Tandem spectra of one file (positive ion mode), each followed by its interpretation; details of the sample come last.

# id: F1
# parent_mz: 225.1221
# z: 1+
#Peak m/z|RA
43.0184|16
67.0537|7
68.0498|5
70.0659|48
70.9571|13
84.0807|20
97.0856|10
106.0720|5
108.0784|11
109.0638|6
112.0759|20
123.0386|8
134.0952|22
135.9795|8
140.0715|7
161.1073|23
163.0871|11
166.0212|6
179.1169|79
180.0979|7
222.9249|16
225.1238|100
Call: Best ion formula, uncertain: C11H17N2O3+. Confidence 0.53.
Fragment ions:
- 225.1238 = C11H17N2O3+ (precursor)
- 179.1169 = C10H15N2O+
- 163.0871 = C9H11N2O+
- 161.1073 = C10H13N2+
- 140.0715 = C7H10NO2+
- 134.0952 = C9H12N+
- 112.0759 = C6H10NO+
- 109.0638 = C7H9O+
- 84.0807 = C5H10N+
- 70.0659 = C4H8N+
- 68.0498 = C4H6N+
- 67.0537 = C5H7+
- 43.0184 = C2H3O+

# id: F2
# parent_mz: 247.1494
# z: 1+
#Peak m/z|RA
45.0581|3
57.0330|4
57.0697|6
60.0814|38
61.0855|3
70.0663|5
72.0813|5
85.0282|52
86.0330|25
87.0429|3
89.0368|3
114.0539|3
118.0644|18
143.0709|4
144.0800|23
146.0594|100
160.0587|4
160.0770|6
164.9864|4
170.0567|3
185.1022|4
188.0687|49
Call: Low-mass fragments fit 72.0813 C4H10N+, 60.0814 C3H10N+, 57.0697 C4H9+.

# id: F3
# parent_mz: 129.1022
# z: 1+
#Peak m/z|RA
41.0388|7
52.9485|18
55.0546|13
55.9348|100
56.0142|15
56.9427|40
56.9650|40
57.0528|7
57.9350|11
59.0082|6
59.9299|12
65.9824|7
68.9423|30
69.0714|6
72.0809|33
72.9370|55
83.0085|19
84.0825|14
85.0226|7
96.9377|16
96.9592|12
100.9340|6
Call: Likely formula C6H12N2O ([M+H]+, ion C6H13N2O+). Some main peaks are unassigned, so the spectrum may be mixed.

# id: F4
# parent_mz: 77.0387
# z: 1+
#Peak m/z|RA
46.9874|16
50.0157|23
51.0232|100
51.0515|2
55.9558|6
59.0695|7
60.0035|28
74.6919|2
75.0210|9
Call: Best ion formula, uncertain: C6H5+. The call may need more than this one scan. Confidence 0.58.
Fragment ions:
- 51.0232 = C4H3+
- 50.0157 = C4H2+•

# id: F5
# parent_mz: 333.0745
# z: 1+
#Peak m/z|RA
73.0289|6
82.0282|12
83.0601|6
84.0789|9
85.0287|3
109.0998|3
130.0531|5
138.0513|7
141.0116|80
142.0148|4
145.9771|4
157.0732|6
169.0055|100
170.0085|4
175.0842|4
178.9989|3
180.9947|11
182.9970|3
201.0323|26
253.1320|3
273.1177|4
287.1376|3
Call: Likely formula C12H16N2O7S ([M+H]+, ion C12H17N2O7S+). Class: Pyrimidine nucleosides. Confidence 0.78.
Fragment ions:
- 201.0323 = C7H9N2O3S+
- 180.9947 = C8H5O3S+
- 169.0055 = C6H5N2O2S+
- 141.0116 = C5H5N2OS+
- 83.0601 = C4H7N2+
- 82.0282 = C4H4NO+
- 73.0289 = C3H5O2+
Chance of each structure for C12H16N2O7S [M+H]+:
- 40% COC(=O)Cc1cn(C2OC(CO)C(O)C2O)c(=S)[nH]c1=O
- 9% COC(C=O)c1cn(C2OC(CO)C(O)C2O)c(=S)[nH]c1=O
- 7% COC(=O)Cc1cn(C2OC(CO)C(O)C2O)c(=O)[nH]c1=S
- 3% CC(=O)OCc1cn(C2OC(CO)C(O)C2O)c(=S)[nH]c1=O
- 41% other

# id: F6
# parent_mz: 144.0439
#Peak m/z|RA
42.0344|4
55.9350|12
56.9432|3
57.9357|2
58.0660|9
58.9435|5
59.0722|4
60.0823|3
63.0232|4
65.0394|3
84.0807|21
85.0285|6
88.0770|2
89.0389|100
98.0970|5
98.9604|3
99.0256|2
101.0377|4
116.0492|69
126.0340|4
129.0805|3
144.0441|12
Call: Likely formula C9H5NO ([M+H]+, ion C9H6NO+). Confidence 0.83.
Fragment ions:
- 144.0441 = C9H6NO+ (precursor)
- 116.0492 = C8H6N+
- 89.0389 = C7H5+

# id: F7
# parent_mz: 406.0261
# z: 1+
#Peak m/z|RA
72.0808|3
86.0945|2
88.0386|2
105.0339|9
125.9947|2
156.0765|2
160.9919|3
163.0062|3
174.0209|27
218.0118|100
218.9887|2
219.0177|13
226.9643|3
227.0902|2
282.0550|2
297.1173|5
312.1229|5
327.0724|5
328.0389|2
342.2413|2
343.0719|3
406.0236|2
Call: Ranked ion formulas (unconfirmed): C14H16NO9S2+ (score 0.65, explains 79%). Assuming C14H16NO9S2+: assigned ions: 327.0724 C14H15O9+, 218.0118 C7H8NO5S+, 174.0209 C6H8NO3S+, 105.0339 C7H5O+.

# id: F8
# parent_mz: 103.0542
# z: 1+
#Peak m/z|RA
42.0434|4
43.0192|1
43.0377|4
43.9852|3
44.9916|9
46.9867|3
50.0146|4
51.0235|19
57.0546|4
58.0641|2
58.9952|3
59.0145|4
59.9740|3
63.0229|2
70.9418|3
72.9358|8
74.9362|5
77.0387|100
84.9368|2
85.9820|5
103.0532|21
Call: Best ion formula, uncertain: C8H7+. The call may need more than this one scan. Confidence 0.51.
Fragment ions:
- 103.0532 = C8H7+ (precursor)
- 77.0387 = C6H5+
- 51.0235 = C4H3+

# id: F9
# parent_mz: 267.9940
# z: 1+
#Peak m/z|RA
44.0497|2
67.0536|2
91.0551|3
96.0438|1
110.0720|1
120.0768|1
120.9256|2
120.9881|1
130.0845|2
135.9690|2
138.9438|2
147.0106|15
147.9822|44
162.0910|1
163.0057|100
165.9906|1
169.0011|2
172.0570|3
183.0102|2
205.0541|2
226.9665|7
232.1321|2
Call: Ranked ion formulas (unconfirmed): C10H7ClN3O2S+ (score 0.58, explains 67%); C7H10NO6S2+ (score 0.32, explains 70%). Top candidate: [M+H]+ of C10H6ClN3O2S. Assuming C10H7ClN3O2S+: fragments: 226.9665 C8H4ClN2O2S+, 163.0057 C8H4ClN2+.

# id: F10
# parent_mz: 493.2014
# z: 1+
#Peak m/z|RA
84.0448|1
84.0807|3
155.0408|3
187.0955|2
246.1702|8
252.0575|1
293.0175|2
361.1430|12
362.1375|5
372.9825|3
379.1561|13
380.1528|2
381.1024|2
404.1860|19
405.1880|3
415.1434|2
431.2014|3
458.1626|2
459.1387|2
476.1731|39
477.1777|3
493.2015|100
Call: Precursor loses NH3 to 476.1731. Low-mass fragments fit 84.0807 C5H10N+. Ranked ion formulas (unconfirmed): C24H33N2O7S+ (score 0.12, explains 90%).

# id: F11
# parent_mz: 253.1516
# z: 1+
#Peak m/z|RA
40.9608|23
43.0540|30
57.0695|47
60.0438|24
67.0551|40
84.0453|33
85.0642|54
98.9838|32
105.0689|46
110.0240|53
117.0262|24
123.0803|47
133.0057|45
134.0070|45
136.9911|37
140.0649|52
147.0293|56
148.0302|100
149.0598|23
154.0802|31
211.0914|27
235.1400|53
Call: Precursor loses H2O to 235.1400. Low-mass fragments fit 84.0453 C4H6NO+, 67.0551 C5H7+, 60.0438 C2H6NO+, 57.0695 C4H9+, 43.0540 C3H7+.

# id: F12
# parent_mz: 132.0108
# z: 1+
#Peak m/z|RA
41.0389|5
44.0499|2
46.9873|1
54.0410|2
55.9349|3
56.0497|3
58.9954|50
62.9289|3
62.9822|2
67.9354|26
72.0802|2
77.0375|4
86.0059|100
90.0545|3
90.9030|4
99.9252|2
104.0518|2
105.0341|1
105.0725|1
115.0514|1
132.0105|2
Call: Likely formula C4H5NO2S ([M+H]+, ion C4H6NO2S+). Confidence 0.86.
Fragment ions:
- 132.0105 = C4H6NO2S+ (precursor)
- 86.0059 = C3H4NS+
- 58.9954 = C2H3S+
- 41.0389 = C3H5+

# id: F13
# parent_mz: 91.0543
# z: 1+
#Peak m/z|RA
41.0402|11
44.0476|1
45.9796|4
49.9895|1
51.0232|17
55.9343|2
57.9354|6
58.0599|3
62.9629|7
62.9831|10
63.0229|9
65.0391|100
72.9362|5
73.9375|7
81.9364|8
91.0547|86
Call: Best ion formula, uncertain: C7H7+. Possibly formed in the source. Confidence 0.63.
Fragment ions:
- 91.0547 = C7H7+ (precursor)
- 65.0391 = C5H5+
- 63.0229 = C5H3+
- 51.0232 = C4H3+

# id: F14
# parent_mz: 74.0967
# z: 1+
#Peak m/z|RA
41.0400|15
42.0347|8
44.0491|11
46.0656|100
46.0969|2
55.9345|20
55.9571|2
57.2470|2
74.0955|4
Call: Composition C4H12N+; not identified further. Class: Organonitrogen compounds. Confidence 1.00.
Fragment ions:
- 74.0955 = C4H12N+ (precursor)
- 46.0656 = C2H8N+
- 44.0491 = C2H6N+

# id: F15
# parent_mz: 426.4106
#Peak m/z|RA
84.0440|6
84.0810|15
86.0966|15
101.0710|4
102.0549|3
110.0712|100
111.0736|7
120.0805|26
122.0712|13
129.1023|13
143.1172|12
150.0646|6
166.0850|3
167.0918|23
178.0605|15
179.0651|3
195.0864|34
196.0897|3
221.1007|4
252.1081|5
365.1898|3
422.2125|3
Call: Low-mass fragments fit 120.0805 C8H10N+, 86.0966 C5H12N+, 84.0810 C5H10N+, 84.0440 C4H6NO+.

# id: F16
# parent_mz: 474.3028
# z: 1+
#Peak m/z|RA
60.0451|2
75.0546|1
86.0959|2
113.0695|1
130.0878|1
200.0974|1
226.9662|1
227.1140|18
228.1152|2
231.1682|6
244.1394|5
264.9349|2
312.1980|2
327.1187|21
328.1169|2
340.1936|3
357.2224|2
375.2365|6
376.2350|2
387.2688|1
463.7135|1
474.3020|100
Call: Low-mass fragments fit 86.0959 C5H12N+, 75.0546 C2H7N2O+, 60.0451 C2H6NO+.

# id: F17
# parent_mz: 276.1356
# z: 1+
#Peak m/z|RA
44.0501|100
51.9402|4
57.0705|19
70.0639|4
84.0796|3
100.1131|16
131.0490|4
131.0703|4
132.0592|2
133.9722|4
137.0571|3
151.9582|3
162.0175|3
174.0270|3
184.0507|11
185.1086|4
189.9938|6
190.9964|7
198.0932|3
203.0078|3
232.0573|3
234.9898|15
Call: Low-mass fragments fit 100.1131 C6H14N+, 57.0705 C4H9+, 44.0501 C2H6N+. Ranked ion formulas (unconfirmed): C12H23NO4P+ (score 0.40, explains 52%); C14H18N3O3+ (score 0.11, explains 60%).

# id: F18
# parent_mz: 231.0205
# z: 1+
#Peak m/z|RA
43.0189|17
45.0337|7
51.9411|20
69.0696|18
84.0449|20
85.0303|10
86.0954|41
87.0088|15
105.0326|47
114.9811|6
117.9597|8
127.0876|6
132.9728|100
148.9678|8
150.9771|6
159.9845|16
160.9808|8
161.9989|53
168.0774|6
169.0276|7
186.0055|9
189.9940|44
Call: Low-mass fragments fit 84.0449 C4H6NO+.

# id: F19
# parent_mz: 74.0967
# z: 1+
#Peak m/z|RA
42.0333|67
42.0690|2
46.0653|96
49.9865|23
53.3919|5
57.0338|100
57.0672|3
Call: Composition C4H12N+; not identified further.

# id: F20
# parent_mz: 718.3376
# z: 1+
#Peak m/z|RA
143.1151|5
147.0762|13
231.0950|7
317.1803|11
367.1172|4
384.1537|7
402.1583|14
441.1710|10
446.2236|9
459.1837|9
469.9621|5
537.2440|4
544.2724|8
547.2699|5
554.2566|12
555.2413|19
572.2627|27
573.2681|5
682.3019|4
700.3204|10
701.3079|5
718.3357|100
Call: Best ion formula, uncertain: C31H49N7NaO11+. Confidence 0.76.
Fragment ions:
- 718.3357 = C31H49N7NaO11+ (precursor)
- 701.3079 = C31H46N6NaO11+
- 147.0762 = C5H11N2O3+

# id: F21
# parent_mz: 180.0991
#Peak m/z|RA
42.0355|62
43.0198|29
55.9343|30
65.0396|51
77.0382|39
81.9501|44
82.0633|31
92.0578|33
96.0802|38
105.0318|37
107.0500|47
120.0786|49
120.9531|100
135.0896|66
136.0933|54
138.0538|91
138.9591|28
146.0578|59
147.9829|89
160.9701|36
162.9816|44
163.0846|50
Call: Composition C8H15NNaO2+; not identified further. This ion alone may not settle the call. Some main peaks are unassigned, so the spectrum may be mixed.

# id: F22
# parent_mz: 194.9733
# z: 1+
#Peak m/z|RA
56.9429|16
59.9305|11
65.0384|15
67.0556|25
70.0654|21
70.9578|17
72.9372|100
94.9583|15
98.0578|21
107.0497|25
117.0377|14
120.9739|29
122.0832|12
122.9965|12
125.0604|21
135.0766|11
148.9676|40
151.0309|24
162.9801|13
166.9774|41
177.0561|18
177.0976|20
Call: Precursor loses CO to 166.9774, CH2O2 to 148.9676, C2H2O3 to 120.9739.

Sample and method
Organism or sample type: Homo sapiens
Instrument: 6545 Q-TOF LC/MS
Title: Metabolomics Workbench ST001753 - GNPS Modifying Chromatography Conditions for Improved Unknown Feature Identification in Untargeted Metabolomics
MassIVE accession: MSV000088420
